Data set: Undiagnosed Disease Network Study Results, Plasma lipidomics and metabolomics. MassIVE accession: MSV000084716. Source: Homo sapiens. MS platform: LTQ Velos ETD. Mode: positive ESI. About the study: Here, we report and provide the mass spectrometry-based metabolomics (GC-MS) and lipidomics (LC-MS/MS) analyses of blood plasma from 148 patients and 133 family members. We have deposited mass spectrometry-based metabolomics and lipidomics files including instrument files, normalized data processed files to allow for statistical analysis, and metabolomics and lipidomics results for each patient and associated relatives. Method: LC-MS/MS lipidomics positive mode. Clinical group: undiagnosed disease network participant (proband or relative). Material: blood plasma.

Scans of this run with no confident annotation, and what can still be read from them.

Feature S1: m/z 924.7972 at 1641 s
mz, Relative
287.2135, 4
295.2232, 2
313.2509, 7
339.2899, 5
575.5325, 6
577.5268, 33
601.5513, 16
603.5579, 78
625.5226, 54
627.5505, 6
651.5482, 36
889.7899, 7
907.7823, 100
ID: Ion formula C59H106NO6+; adduct and structure open. A better scan would help confirm this.

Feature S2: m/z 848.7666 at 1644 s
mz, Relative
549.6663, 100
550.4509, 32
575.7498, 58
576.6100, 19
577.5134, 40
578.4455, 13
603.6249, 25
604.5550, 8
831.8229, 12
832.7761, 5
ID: Tentative composition C53H102NO6+.

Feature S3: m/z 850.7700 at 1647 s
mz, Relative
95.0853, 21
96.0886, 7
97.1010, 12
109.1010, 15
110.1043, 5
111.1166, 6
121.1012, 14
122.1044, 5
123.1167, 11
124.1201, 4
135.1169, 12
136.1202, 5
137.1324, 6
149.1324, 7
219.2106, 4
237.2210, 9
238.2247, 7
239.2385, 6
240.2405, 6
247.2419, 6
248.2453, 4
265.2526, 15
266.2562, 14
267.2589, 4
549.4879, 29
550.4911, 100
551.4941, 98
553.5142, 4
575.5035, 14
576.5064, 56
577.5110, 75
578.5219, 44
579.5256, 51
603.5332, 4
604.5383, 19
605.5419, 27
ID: Tentative composition C53H102NO6+. What was isolated is the M+2 isotope of that ion.

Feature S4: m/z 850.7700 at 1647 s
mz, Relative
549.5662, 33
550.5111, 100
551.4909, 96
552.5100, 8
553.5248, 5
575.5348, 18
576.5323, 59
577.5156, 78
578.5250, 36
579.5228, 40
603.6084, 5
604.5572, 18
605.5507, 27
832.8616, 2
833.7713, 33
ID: Tentative composition C53H102NO6+. What was isolated is the M+2 isotope of that ion.

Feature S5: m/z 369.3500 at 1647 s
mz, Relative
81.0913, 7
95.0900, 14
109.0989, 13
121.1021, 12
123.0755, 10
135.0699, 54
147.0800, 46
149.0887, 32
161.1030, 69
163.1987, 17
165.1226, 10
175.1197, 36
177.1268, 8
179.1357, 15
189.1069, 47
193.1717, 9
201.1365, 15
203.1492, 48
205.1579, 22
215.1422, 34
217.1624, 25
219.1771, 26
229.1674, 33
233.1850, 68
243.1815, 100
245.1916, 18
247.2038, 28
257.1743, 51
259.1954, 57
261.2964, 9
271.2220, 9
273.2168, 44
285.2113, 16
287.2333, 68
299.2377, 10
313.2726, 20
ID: Ion formula C27H45+; adduct and structure open. A better scan would help confirm this. Some main peaks are unassigned, so the spectrum may be mixed.

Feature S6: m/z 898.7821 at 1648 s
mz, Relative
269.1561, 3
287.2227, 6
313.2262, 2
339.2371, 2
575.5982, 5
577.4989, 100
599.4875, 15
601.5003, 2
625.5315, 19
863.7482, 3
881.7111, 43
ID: Tentative composition C57H104NO6+. Some main peaks are unassigned, so the spectrum may be mixed.

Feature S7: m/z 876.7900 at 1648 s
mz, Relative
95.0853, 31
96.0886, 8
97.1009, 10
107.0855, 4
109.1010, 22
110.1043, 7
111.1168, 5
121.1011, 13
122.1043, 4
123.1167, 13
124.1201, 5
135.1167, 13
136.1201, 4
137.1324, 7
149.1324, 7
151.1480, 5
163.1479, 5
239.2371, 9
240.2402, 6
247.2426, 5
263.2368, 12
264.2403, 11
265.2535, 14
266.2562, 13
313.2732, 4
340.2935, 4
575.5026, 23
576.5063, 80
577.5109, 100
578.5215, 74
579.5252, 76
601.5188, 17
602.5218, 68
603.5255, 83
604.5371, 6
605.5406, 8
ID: Tentative composition C55H104NO6+. What was isolated is the M+2 isotope of that ion.

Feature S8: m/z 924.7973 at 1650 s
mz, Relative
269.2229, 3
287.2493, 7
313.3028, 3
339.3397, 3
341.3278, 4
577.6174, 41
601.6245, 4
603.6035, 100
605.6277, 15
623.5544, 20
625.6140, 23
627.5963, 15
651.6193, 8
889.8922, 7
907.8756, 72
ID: Tentative composition C59H106NO6+.

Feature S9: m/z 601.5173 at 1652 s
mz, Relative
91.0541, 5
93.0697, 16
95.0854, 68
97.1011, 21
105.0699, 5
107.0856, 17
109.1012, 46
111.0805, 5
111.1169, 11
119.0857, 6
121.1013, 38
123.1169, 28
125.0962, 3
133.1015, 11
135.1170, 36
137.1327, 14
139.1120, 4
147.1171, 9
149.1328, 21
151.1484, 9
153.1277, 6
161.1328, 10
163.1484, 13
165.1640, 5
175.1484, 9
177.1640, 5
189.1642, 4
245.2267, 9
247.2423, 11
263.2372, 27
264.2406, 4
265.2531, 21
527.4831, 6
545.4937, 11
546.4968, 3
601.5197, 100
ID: Tentative composition C39H69O4+.
Assigned peaks: 91.0541 = C7H7+; 93.0697 = C7H9+; 95.0854 = C7H11+; 97.1011 = C7H13+; 105.0699 = C8H9+; 107.0856 = C8H11+; 109.1012 = C8H13+; 111.0805 = C7H11O+; 111.1169 = C8H15+; 119.0857 = C9H11+; 121.1013 = C9H13+; 123.1169 = C9H15+; 125.0962 = C8H13O+; 133.1015 = C10H13+; 135.1170 = C10H15+; 137.1327 = C10H17+; 139.1120 = C9H15O+; 147.1171 = C11H15+; 149.1328 = C11H17+; 151.1484 = C11H19+; 153.1277 = C10H17O+; 161.1328 = C12H17+; 163.1484 = C12H19+; 165.1640 = C12H21+; 175.1484 = C13H19+; 177.1640 = C13H21+; 189.1642 = C14H21+; 245.2267 = C18H29+; 247.2423 = C18H31+; 263.2372 = C18H31O+; 265.2531 = C18H33O+; 527.4831 = C36H63O2+; 545.4937 = C36H65O3+; 601.5197 = C39H69O4+ (precursor)

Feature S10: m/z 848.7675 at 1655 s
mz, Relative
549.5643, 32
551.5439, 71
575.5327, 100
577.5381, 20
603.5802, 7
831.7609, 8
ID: Ion formula C53H102NO6+; adduct and structure open. A better scan would help confirm this.

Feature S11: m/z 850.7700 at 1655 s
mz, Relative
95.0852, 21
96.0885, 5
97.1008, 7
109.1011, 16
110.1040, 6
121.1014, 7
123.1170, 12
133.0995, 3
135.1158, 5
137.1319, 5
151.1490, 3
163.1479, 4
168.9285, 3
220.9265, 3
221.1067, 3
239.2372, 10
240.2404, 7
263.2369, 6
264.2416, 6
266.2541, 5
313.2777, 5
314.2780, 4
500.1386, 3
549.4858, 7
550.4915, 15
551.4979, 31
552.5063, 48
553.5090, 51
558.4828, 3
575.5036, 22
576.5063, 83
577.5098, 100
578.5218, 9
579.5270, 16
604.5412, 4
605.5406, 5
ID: Tentative composition C53H102NO6+. What was isolated is the M+2 isotope of that ion.

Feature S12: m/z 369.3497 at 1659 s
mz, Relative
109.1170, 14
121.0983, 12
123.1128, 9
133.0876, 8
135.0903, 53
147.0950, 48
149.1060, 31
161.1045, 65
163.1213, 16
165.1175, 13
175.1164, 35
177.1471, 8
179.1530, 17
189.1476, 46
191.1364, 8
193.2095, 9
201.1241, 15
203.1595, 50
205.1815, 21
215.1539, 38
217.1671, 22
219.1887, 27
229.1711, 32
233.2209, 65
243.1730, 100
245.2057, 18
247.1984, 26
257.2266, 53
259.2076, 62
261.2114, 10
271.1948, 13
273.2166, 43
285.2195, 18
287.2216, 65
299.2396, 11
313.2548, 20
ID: Ion formula C27H45+; adduct and structure open. A better scan would help confirm this. Some main peaks are unassigned, so the spectrum may be mixed.

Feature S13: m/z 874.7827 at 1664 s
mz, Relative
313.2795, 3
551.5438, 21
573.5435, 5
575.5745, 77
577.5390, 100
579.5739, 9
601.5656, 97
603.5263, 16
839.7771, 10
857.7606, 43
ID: Tentative composition C55H104NO6+. Likely class: Glycerolipids.
Assigned peaks: 551.5438 = C39H69N+•; 573.5435 = C35H73O5+; 575.5745 = C39H75O2+; 857.7606 = C55H101O6+

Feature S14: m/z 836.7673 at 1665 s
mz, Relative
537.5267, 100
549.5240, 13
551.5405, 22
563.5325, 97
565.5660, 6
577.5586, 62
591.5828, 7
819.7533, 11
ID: Tentative composition C52H102NO6+.

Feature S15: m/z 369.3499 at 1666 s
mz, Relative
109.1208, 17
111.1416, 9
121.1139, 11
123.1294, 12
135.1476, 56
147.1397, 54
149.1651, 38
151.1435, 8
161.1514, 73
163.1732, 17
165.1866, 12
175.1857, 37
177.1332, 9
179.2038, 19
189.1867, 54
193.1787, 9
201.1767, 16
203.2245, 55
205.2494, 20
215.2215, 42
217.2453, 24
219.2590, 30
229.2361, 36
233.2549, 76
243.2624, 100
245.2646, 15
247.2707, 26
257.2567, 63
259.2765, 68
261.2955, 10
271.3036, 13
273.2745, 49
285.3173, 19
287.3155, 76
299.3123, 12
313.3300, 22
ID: Ion formula C27H45+; adduct and structure open. A better scan would help confirm this. Some main peaks are unassigned, so the spectrum may be mixed.

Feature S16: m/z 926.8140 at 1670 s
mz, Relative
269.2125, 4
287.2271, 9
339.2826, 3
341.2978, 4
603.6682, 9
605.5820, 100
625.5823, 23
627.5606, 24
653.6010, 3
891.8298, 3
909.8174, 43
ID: Tentative composition C59H108NO6+. A better scan would help confirm this.
